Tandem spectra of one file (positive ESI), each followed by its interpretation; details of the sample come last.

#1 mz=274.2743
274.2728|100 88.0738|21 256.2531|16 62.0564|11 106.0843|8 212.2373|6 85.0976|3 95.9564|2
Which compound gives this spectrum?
C16H36NO2+; most likely C16H35NO2 as [M+H]+. No structure assigned. Eluted at 1488 s.

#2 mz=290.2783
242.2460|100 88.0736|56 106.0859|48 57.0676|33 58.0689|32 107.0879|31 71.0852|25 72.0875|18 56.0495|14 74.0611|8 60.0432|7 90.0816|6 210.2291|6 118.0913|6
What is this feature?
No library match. No formula scored well. Small ions: 106.0859 C4H12NO2+, 71.0852 C5H11+, 56.0495 C3H6N+. Eluted at 1494 s.

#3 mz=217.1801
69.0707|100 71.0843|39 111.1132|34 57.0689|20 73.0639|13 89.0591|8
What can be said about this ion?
Ion formula C12H25O3+; adduct and structure open. A better scan would help confirm this. Eluted at 1501 s.

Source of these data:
Sample origin: Vibrio cholerae
Instrument: 6530A Q-TOF LC/MS
Run details: strain: O1 El Tor A1552 smooth variant; medium: Lysogeny Broth
Dataset: Vibrio cholerae in planktonic and biofilm growth modes exposed to Ag nanoparticles
Tags: vibrio cholerae, silver nanoparticles, planktonic, biofilm
